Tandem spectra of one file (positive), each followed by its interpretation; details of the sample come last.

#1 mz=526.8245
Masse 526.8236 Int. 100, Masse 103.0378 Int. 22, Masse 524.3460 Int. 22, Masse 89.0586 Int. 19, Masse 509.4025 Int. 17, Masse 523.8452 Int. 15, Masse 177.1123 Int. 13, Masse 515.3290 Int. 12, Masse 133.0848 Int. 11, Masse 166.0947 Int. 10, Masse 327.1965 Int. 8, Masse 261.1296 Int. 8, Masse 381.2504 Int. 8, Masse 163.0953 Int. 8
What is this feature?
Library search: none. Formula: undetermined. Small ions: 103.0378 C4H7O3+, 89.0586 C4H9O2+. Commonly read as 89.0586 (polyethylene glycol unit), though other structures fit. RT 6.8 min.

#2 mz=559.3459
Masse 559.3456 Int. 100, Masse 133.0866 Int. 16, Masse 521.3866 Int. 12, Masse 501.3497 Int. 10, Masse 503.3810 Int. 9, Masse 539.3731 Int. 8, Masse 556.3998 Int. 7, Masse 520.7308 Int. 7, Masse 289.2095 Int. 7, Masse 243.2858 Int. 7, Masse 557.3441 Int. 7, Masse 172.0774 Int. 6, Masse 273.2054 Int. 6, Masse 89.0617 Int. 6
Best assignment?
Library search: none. Formula: undetermined. RT 5.6 min.

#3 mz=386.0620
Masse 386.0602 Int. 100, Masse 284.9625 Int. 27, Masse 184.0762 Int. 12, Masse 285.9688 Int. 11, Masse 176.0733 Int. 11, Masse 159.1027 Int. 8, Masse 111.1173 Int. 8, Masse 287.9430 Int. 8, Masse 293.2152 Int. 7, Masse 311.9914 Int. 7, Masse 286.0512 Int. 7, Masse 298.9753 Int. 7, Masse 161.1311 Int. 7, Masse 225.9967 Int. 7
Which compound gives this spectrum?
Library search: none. Formula: undetermined. Small ions: 111.1173 C8H15+. RT 5.7 min.

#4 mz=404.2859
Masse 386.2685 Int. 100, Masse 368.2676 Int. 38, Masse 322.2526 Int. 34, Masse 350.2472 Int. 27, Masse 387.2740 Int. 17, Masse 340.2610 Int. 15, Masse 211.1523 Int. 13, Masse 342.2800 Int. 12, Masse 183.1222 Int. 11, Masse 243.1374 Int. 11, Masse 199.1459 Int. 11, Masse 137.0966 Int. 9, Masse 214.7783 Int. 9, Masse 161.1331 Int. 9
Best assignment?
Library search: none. Formula: undetermined. Small ions: 137.0966 C9H13O+. RT 5.0 min.

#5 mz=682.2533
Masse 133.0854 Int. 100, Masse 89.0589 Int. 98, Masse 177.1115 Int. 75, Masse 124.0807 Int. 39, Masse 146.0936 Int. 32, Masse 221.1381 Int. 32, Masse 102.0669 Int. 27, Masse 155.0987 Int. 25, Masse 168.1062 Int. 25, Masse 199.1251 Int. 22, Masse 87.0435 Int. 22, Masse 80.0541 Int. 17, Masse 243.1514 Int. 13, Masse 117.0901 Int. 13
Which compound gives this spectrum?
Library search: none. Formula: undetermined. Small ions: 89.0589 C4H9O2+, 87.0435 C4H7O2+. Commonly read as 89.0589 (polyethylene glycol unit), though other structures fit. RT 4.6 min.

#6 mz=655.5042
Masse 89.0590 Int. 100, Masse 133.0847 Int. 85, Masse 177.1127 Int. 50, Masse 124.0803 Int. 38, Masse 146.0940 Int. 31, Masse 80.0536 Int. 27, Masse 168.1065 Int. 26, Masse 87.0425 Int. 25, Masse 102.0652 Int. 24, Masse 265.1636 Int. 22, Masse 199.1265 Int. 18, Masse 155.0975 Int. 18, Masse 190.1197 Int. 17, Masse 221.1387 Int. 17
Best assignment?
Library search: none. Formula: undetermined. Small ions: 102.0652 C3H8N3O+, 89.0590 C4H9O2+. Commonly read as 89.0590 (polyethylene glycol unit), though other structures fit. RT 4.8 min.

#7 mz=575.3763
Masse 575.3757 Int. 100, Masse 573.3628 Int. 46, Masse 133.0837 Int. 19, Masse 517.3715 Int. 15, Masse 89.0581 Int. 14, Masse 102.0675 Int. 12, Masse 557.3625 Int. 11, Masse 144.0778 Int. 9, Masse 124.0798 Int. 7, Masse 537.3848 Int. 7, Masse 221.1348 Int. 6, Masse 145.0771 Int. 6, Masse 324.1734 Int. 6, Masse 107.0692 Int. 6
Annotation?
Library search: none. Formula: undetermined. Precursor loses H2O to 557.3625. Small ions: 107.0692 C4H11O3+. RT 5.8 min.

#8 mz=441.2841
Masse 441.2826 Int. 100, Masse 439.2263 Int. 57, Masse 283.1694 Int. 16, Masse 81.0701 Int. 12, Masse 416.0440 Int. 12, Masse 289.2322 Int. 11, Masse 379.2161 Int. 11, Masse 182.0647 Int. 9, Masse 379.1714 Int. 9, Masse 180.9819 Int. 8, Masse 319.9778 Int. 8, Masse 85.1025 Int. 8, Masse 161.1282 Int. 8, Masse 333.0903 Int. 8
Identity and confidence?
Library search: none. Formula: undetermined. Small ions: 81.0701 C6H9+. RT 5.9 min.

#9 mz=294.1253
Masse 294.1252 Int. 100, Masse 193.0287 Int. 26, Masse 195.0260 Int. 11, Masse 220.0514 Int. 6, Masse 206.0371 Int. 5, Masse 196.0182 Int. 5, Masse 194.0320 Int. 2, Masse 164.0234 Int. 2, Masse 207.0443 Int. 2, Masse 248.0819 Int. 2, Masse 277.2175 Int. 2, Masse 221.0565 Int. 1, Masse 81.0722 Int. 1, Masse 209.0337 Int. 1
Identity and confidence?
Probably not a sample metabolite as such: calcium adduct ion, CaC12H27O3Cl+. Estimated probability 0.72. RT 5.4 min.

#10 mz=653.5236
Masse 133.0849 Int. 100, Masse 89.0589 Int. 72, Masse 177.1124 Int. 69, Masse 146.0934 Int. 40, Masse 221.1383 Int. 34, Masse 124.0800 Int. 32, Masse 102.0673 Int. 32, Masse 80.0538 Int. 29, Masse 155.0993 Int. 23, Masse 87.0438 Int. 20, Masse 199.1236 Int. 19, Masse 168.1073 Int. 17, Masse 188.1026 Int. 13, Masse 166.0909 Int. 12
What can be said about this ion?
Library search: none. Formula: undetermined. Small ions: 89.0589 C4H9O2+, 87.0438 C4H7O2+. Commonly read as 89.0589 (polyethylene glycol unit), though other structures fit. RT 4.7 min.

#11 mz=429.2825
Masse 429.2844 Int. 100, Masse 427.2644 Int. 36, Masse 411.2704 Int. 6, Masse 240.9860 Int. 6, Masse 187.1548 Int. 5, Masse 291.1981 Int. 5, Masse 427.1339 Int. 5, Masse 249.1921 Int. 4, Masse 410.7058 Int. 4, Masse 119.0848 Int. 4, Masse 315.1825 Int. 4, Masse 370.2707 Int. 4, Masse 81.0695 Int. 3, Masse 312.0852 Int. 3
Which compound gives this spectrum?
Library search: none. Formula: undetermined. Precursor loses H2O to 411.2704. Small ions: 119.0848 C9H11+, 81.0695 C6H9+. RT 5.5 min.

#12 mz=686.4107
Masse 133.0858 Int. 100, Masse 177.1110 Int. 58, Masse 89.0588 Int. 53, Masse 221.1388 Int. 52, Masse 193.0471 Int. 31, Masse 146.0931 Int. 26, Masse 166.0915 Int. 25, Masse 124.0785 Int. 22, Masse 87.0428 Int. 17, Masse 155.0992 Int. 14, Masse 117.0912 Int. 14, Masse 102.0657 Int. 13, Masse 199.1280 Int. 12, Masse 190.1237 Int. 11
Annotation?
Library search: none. Formula: undetermined. Small ions: 117.0912 C6H13O2+, 102.0657 C3H8N3O+, 89.0588 C4H9O2+, 87.0428 C4H7O2+. Commonly read as 89.0588 (polyethylene glycol unit), though other structures fit. RT 4.7 min.

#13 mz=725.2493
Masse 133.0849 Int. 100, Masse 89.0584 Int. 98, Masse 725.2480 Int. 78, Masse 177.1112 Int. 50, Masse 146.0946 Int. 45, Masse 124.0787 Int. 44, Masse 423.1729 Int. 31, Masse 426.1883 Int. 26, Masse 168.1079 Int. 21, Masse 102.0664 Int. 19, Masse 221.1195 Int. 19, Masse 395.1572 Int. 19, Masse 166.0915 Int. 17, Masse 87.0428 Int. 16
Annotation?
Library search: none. Formula: undetermined. RT 4.8 min.

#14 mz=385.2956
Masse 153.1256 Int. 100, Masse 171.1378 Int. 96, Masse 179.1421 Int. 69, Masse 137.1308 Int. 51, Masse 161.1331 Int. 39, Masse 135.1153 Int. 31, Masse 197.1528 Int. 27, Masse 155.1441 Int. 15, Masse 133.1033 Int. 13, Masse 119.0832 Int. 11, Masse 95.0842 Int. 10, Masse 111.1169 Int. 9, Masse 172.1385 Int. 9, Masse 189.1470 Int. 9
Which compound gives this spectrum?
Tentative composition C22H41O5+. This scan alone may not settle the call. RT 7.1 min.

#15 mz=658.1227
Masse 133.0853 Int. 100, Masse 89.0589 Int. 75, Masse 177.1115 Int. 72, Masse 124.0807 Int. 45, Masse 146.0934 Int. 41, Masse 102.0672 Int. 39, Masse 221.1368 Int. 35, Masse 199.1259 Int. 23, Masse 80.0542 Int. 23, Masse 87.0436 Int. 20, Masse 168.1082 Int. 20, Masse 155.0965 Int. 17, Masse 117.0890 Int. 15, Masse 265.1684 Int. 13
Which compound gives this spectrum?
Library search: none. Formula: undetermined. Small ions: 89.0589 C4H9O2+, 87.0436 C4H7O2+. Commonly read as 89.0589 (polyethylene glycol unit), though other structures fit. RT 4.7 min.

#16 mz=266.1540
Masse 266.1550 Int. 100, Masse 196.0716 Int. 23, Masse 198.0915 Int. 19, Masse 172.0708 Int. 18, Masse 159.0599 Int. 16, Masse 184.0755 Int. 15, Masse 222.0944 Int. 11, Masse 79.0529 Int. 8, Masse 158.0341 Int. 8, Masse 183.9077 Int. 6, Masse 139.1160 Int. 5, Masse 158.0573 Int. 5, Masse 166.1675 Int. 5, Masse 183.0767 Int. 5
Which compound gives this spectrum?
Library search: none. Formula: undetermined. Precursor loses C5H8 to 198.0915. RT 5.0 min.

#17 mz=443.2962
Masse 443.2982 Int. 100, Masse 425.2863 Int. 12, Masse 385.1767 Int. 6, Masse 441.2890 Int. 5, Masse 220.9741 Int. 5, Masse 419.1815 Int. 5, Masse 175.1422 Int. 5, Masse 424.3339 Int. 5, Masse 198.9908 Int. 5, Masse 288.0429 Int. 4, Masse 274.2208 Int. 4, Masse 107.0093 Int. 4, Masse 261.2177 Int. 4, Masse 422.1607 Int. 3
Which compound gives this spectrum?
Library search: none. Formula: undetermined. Precursor loses H2O to 425.2863. RT 5.8 min.

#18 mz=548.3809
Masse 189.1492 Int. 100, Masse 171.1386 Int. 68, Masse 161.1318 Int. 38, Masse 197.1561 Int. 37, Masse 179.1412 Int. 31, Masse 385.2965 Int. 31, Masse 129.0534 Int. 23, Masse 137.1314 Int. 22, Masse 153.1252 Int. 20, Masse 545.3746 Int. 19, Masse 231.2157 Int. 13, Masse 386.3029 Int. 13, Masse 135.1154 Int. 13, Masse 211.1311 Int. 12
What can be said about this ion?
Tentative composition C28H54NO9+. This ion alone may not settle the call. RT 6.7 min.

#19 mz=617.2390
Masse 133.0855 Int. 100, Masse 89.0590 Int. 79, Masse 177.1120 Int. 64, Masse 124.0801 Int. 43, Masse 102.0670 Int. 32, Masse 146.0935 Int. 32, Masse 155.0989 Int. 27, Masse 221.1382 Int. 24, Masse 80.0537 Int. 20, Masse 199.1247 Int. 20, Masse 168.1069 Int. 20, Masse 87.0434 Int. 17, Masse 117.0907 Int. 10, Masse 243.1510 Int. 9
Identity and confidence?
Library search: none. Formula: undetermined. Small ions: 89.0590 C4H9O2+, 87.0434 C4H7O2+. Commonly read as 89.0590 (polyethylene glycol unit), though other structures fit. RT 4.6 min.

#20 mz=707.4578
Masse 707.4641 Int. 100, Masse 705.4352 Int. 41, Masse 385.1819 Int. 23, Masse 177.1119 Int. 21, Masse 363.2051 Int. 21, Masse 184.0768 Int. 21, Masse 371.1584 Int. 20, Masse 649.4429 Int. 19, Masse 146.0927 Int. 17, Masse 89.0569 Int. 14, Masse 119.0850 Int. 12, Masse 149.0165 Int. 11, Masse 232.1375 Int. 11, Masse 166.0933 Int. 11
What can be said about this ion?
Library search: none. Formula: undetermined. Small ions: 119.0850 C9H11+. RT 5.8 min.

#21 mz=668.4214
Masse 359.2784 Int. 100 C20H39O5+, Masse 171.1377 Int. 66 C10H19O2+, Masse 147.0645 Int. 64 C6H11O4+, Masse 129.0540 Int. 51 C6H9O3+, Masse 293.1231 Int. 49 C12H21O8+, Masse 153.1270 Int. 44 C10H17O+, Masse 189.1467 Int. 41, Masse 85.0281 Int. 27 C4H5O2+, Masse 341.2668 Int. 25 C20H37O4+, Masse 360.2816 Int. 25, Masse 381.2566 Int. 24, Masse 315.1032 Int. 22, Masse 257.1016 Int. 21 C12H17O6+, Masse 275.1140 Int. 18 C15H17NO4+•
Which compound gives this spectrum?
[M+NH4]+ of C32H58O13; a weak lead is Rha-Rha-C10-C10, CCCCCCCC(CC(=O)O)OC(=O)CC(CCCCCCC)OC1OC(C)C(O)C(O)C1OC1OC(C)C(O)C(O)C1O or something close to it. Estimated probability 0.51. RT 6.0 min.
Structure candidates for C32H58O13 [M+NH4]+, most likely first: Rha-Rha-C10-C10, CCCCCCCC(CC(=O)O)OC(=O)CC(CCCCCCC)OC1OC(C)C(O)C(O)C1OC1OC(C)C(O)C(O)C1O: 29%; CCCCCCCC(CC(=O)O)OC(=O)CC(CCCCCCC)OC1OC(C)C(O)C(OC2OC(C)C(O)C(O)C2O)C1O: 5%; CCCCCCCC(CC(=O)O)OC(=O)CC(CCCCCCC)OC1(OC2OC(C)C(O)C(O)C2O)COC(C)C(O)C1O: 3%; not listed: 63%

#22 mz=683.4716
Masse 353.2295 Int. 100, Masse 354.2332 Int. 24, Masse 681.7518 Int. 10, Masse 133.0853 Int. 9, Masse 89.0592 Int. 8, Masse 247.2029 Int. 6 C15H28NaO+, Masse 680.7679 Int. 5, Masse 177.1132 Int. 5, Masse 680.4402 Int. 4, Masse 681.4300 Int. 4, Masse 144.0760 Int. 3, Masse 385.1824 Int. 3
Best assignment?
Tentative composition C36H68NaO10+. Estimated probability 0.54. RT 6.2 min.

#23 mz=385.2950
Masse 153.1265 Int. 100 C10H17O+, Masse 137.1320 Int. 95 C10H17+, Masse 171.1381 Int. 85 C10H19O2+, Masse 179.1407 Int. 72, Masse 161.1316 Int. 61 C12H17+, Masse 135.1162 Int. 54 C10H15+, Masse 95.0855 Int. 21 C7H11+, Masse 81.0687 Int. 20 C6H9+, Masse 133.1013 Int. 18, Masse 155.1413 Int. 16, Masse 119.0861 Int. 14 C9H11+, Masse 115.0730 Int. 12, Masse 189.1499 Int. 10, Masse 154.1335 Int. 9
What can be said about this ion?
Tentative composition C22H41O5+. Estimated probability 0.72. RT 6.3 min.

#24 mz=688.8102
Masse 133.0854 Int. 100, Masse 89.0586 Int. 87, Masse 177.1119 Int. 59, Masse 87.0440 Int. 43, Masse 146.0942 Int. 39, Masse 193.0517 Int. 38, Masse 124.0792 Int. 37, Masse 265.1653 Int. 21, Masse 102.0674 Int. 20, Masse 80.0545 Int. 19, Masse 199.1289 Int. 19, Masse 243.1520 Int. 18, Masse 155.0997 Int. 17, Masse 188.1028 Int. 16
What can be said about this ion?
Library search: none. Formula: undetermined. Small ions: 89.0586 C4H9O2+, 87.0440 C4H7O2+. Commonly read as 89.0586 (polyethylene glycol unit), though other structures fit. RT 4.7 min.

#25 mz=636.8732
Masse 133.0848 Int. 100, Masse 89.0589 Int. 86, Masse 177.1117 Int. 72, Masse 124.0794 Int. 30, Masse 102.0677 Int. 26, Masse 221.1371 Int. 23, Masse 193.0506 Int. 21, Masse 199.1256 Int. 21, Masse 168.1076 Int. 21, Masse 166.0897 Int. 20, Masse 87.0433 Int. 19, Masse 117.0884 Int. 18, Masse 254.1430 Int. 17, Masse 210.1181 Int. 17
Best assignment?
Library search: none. Formula: undetermined. Small ions: 89.0589 C4H9O2+, 87.0433 C4H7O2+. Commonly read as 89.0589 (polyethylene glycol unit), though other structures fit. RT 4.8 min.

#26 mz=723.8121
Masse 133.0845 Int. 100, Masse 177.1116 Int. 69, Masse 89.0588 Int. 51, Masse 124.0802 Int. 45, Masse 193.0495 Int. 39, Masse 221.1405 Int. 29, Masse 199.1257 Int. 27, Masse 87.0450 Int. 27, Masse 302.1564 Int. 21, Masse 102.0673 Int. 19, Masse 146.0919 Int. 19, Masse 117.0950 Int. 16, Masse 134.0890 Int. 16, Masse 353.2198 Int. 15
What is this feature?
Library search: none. Formula: undetermined. Small ions: 89.0588 C4H9O2+. Commonly read as 89.0588 (polyethylene glycol unit), though other structures fit. RT 4.8 min.

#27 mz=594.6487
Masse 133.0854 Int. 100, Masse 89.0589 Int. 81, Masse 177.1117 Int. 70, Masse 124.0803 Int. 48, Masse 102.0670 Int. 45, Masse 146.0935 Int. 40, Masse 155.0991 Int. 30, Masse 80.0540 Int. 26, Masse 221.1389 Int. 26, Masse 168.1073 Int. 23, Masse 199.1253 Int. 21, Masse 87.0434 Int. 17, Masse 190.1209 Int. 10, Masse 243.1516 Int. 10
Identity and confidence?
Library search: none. Formula: undetermined. Small ions: 89.0589 C4H9O2+, 87.0434 C4H7O2+. Commonly read as 89.0589 (polyethylene glycol unit), though other structures fit. RT 4.6 min.

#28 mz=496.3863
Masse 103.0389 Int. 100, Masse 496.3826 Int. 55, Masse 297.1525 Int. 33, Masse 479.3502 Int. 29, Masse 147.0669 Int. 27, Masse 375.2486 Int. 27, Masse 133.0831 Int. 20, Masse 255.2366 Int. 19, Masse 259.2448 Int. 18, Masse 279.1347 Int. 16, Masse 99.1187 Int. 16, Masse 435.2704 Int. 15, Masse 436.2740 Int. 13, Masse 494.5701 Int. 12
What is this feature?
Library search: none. Formula: undetermined. Small ions: 103.0389 C4H7O3+. RT 7.0 min.

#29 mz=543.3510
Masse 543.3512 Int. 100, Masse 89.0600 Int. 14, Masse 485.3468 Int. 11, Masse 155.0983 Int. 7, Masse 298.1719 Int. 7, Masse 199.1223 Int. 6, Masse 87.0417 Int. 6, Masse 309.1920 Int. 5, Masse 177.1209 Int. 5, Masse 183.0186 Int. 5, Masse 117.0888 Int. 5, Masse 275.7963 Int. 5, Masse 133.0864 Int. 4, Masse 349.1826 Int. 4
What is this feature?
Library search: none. Formula: undetermined. Small ions: 89.0600 C4H9O2+. Commonly read as 89.0600 (polyethylene glycol unit), though other structures fit. RT 6.2 min.

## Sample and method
Source: Homo sapiens
MS platform: maXis impact HD
Method: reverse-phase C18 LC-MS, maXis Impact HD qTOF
Extract: 90% ethanol-water
Material: stool (fecal swab)
Title: American Gut Phase 1 - Metabolomics
Accession: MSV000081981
